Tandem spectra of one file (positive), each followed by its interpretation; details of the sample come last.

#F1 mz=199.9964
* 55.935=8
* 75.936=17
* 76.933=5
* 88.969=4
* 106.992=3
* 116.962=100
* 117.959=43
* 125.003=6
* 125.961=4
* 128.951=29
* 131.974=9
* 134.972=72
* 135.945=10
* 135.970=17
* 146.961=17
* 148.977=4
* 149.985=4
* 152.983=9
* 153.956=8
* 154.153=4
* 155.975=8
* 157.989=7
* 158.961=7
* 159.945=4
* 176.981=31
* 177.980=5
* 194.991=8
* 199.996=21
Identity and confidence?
Reads as inorganic or metal-containing ion. Estimated probability 0.80. Retention time: 12.1 min.

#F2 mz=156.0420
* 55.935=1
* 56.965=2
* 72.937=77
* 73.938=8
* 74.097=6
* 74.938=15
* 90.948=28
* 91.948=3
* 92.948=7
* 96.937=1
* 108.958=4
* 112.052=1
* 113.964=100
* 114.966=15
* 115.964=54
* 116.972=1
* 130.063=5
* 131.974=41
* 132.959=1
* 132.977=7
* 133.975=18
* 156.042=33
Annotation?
Reads as inorganic or metal-containing ion. This scan alone may not settle the call. Estimated probability 0.78. Retention time: 12.2 min.

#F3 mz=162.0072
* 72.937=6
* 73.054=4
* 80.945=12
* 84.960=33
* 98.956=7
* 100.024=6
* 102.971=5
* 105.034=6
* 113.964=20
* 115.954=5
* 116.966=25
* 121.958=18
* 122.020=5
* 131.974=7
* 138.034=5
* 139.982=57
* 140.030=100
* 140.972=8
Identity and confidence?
Reads as inorganic or metal-containing ion. Estimated probability 0.80. Retention time: 12.3 min.

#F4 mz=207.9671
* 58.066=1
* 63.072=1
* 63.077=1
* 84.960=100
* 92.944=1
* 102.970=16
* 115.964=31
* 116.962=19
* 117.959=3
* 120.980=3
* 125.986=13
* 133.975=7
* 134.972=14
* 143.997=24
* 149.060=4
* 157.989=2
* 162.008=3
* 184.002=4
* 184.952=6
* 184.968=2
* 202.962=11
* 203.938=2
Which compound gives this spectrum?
Reads as inorganic or metal-containing ion. Estimated probability 0.80. Retention time: 12.1 min.

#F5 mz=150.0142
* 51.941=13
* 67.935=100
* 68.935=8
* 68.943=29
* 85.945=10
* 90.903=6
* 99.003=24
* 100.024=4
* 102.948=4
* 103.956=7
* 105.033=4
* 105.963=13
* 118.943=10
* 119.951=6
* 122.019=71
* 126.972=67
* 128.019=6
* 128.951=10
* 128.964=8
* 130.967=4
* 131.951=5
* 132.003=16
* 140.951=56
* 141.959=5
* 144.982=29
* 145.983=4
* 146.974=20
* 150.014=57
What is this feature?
Reads as inorganic or metal-containing ion. Estimated probability 0.80. Retention time: 12.2 min.

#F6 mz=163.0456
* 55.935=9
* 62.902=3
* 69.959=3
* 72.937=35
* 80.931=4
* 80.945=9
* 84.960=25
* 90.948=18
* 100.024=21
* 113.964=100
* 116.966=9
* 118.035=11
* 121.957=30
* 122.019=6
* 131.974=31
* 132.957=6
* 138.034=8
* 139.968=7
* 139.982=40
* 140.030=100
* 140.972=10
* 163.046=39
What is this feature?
Reads as inorganic or metal-containing ion. Estimated probability 0.80. Retention time: 12.2 min.

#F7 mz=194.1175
* 52.992=1
* 58.066=20 [C3H8N+]
* 84.960=9
* 88.865=2
* 102.970=2
* 107.049=4 [C7H7O+ (C4H9NO lost)]
* 109.958=2
* 111.968=10
* 112.967=2
* 129.979=5
* 135.044=62 [C8H7O2+ (C3H9N lost)]
* 136.047=2
* 141.970=4
* 142.978=2
* 148.977=2
* 170.973=6
* 188.924=3
* 190.100=2
* 194.117=100 [C11H16NO2+ precursor]
What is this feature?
Composition C11H16NO2+; not identified further. This scan alone may not settle the call. Estimated probability 0.98. Retention time: 12.3 min.
Structure candidates for C11H16NO2 [M]+, most likely first: (4-carboxyphenyl)methyl-trimethylazanium, C[N+](C)(C)Cc1ccc(C(=O)O)cc1, p=0.47; (3-carboxyphenyl)methyl-trimethylazanium, C[N+](C)(C)Cc1cccc(C(=O)O)c1, p=0.04; other, p=0.49

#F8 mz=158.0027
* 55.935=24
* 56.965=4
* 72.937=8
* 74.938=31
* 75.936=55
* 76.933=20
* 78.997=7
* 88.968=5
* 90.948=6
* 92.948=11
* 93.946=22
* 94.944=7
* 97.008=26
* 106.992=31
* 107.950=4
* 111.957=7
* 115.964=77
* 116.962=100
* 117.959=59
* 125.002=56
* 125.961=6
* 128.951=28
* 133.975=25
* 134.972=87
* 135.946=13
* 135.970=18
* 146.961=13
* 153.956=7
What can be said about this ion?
Reads as inorganic or metal-containing ion. Estimated probability 0.80. Retention time: 12.2 min.

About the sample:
Instrument: Q Exactive
Preparation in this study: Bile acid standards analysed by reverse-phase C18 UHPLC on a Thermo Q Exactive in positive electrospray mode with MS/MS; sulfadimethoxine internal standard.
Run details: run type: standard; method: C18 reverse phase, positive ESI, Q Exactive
Study: ONR Primary Bile acids
